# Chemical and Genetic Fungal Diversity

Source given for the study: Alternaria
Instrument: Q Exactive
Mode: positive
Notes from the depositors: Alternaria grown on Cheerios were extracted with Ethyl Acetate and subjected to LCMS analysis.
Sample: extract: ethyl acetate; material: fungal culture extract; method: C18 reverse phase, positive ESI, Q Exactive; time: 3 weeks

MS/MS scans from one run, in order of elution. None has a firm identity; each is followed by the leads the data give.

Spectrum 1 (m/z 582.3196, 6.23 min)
582.3193: 57.9 C37H44NO5+ precursor; 565.3124: 18.2; 564.3090: 100.0 C37H42NO4+ (loss of H2O); 524.2782: 17.5 C34H38NO4+ (loss of C3H6O); 514.2534: 13.1; 513.2493: 72.0 C32H35NO5+•; 511.2675: 9.2; 510.2630: 36.4 C33H36NO4+ (loss of C4H8O); 258.1269: 10.1 C19H16N+; 220.1116: 10.5 C16H14N+
Best ion formula, uncertain: C37H44NO5+.

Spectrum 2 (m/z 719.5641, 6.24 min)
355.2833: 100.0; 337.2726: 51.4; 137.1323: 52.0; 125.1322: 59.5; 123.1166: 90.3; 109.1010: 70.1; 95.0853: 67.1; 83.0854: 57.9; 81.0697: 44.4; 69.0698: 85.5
Candidate ion formulas, none certain: C40H79O10+ (100% of fragment height). If right, neutral C40H78O10, [M+H]+. If C40H79O10+: main product ions: 355.2833 C21H39O4+, 337.2726 C21H37O3+, 137.1323 C10H17+, 125.1322 C9H17+, 123.1166 C9H15+, 109.1010 C8H13+, 95.0853 C7H11+, 83.0854 C6H11+, 81.0697 C6H9+, 69.0698 C5H9+.

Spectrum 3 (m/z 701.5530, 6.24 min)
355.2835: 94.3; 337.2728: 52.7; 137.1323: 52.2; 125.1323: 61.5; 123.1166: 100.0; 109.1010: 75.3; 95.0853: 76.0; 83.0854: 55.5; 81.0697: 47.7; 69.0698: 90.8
Small ions: 137.1323 C10H17+, 125.1323 C9H17+, 123.1166 C9H15+, 109.1010 C8H13+, 95.0853 C7H11+, 83.0854 C6H11+, 81.0697 C6H9+, 69.0698 C5H9+. Candidate ion formulas, none certain: C40H77O9+ (100% of fragment height).
